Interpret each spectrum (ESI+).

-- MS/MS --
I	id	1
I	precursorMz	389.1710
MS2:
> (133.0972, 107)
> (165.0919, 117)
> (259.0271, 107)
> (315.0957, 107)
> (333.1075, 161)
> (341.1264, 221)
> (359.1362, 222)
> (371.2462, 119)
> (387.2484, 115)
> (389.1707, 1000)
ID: Mass differences fit C4H8 to 333.1075. Ranked ion formulas (unconfirmed): C20H25N2O6+ (58% of fragment height). tR 5.2 min.

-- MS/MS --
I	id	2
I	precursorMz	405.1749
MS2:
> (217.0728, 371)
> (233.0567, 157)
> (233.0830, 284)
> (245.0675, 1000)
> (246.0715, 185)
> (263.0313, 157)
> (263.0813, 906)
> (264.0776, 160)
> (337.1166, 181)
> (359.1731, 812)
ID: Mass differences fit CH2O2 to 359.1731, C5H8 to 337.1166. Ranked ion formulas (unconfirmed): C19H25N4O6+ (85% of fragment height). tR 1.4 min.

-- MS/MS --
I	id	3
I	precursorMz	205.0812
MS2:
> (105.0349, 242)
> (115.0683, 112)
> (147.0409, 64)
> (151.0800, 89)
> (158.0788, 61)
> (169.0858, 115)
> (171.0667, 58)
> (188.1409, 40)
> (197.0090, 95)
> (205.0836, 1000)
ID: Best ion formula, uncertain: C10H14NaO3+. This ion alone may not settle the call. tR 1.9 min.

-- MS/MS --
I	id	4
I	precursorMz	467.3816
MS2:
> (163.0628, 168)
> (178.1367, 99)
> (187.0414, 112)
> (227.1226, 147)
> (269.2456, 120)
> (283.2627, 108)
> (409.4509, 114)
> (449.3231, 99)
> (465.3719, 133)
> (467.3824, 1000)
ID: Best ion formula, uncertain: C30H52NaO2+. This ion alone may not settle the call. tR 8.7 min.

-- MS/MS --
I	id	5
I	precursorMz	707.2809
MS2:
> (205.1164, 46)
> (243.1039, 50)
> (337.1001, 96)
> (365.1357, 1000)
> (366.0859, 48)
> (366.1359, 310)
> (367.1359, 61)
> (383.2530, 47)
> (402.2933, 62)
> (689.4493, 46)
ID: Best ion formula, uncertain: C40H44NaO10+. This ion alone may not settle the call. tR 7.5 min.
Annotated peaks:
  243.1039: C15H15O3+

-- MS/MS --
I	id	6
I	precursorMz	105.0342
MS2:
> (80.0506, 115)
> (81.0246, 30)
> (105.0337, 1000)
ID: Best ion formula, uncertain: C7H5O+. May be an in-source fragment. tR 1.5 min.

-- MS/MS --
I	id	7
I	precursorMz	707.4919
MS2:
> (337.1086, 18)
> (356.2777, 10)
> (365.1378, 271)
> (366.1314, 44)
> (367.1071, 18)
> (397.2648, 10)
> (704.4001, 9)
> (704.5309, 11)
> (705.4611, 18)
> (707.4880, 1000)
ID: Best ion formula, uncertain: C35H72NaO12+. This ion alone may not settle the call. tR 6.9 min.

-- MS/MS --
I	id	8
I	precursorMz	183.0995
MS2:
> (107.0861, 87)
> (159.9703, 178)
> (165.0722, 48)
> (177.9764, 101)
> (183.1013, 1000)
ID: Best ion formula, uncertain: C10H15O3+. May be an in-source fragment. tR 5.8 min.

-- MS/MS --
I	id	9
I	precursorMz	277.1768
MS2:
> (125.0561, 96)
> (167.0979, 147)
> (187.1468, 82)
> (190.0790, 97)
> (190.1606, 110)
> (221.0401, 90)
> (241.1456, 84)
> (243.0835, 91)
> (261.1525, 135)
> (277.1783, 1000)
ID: Best ion formula, uncertain: C15H26NaO3+. This ion alone may not settle the call. tR 3.9 min.

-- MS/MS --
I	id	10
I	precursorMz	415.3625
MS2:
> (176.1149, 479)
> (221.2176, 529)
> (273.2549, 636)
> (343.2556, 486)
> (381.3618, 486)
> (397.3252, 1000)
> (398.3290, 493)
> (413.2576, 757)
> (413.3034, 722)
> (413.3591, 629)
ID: No confident match or formula. tR 8.4 min.

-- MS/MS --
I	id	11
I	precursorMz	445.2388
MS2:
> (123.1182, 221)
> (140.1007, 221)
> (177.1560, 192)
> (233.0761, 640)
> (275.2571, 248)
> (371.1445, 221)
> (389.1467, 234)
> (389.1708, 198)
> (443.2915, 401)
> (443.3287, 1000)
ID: By mass alone: 123.1182 C9H15+. tR 8.0 min.

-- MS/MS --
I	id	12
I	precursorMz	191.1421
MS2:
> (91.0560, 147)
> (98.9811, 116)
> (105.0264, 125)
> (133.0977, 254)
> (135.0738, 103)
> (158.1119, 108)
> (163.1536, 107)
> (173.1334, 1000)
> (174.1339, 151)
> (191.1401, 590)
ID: Mass differences fit H2O to 173.1334. Ranked ion formulas (unconfirmed): C13H19O+ (31% of fragment height). The first would be C13H18O as [M+H]+. Under C13H19O+: assigned ions: 173.1334 C13H17+, 91.0560 C7H7+. tR 3.7 min.

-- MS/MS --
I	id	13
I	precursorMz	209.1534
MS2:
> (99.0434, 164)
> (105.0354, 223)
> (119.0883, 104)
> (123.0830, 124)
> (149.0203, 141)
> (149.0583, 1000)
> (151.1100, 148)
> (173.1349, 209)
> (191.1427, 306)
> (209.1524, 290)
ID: Best ion formula, uncertain: C13H21O2+. tR 4.2 min.

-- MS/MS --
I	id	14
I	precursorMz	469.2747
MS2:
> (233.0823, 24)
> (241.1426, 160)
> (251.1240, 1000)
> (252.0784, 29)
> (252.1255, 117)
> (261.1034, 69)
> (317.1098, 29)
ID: Unknown. tR 2.4 min.

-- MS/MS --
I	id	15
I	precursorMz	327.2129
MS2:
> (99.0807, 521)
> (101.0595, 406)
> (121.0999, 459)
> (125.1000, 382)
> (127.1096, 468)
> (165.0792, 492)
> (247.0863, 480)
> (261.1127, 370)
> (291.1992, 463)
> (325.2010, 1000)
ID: Best ion formula, uncertain: C13H31N2O7+. This spectrum alone may not be enough to confirm it. Some main peaks are unassigned, so the spectrum may be mixed. tR 3.4 min.

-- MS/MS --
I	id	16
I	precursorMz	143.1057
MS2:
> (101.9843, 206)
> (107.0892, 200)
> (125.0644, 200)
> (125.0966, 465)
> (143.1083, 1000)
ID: Ion C8H15O2+, likely [M+H]+ of C8H14O2; structure open. tR 4.8 min.

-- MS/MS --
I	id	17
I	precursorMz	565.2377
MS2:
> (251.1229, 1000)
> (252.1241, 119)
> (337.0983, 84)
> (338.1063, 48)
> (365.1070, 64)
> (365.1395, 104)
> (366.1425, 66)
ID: Best ion formula, uncertain: C30H38NaO9+. tR 2.2 min.
Annotated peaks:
  251.1229: C12H20NaO4+

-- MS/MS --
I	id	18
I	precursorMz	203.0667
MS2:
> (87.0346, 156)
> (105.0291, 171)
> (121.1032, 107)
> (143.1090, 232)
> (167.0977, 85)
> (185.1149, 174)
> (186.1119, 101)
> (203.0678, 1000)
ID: Composition C10H12NaO3+; not identified further. This ion alone may not settle the call. tR 3.8 min.

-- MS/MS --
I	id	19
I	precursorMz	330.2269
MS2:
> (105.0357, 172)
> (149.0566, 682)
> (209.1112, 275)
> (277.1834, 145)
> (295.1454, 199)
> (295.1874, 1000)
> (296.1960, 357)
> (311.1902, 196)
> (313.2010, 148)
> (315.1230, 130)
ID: Best ion formula, uncertain: C17H32NO5+. Some main peaks are unassigned, so the spectrum may be mixed. tR 3.8 min.

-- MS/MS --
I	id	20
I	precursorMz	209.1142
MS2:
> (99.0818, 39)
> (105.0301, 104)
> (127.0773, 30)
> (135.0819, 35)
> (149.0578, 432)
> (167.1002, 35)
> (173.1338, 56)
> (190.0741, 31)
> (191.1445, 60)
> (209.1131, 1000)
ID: Best ion formula, uncertain: C10H18NaO3+. tR 2.7 min.
Annotated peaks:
  99.0818: C6H11O+
  105.0301: C5H6NaO+
  135.0819: C9H11O+
  149.0578: C7H10NaO2+
  209.1131: C10H18NaO3+ (precursor)

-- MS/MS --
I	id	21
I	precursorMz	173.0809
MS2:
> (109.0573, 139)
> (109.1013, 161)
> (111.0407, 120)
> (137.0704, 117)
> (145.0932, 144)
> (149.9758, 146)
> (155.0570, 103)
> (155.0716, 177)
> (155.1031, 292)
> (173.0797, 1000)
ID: Best ion formula, uncertain: C8H13O4+. A better scan would help confirm this. tR 1.7 min.

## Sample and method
Species: Homo sapiens
MS platform: maXis
Sample metadata: clinical group: deceased; material: skin swab; treatment: decomposition of donor body outdoors; method: reverse phase C18, positive ESI, maXis II; extract: 80% methanol
Dataset: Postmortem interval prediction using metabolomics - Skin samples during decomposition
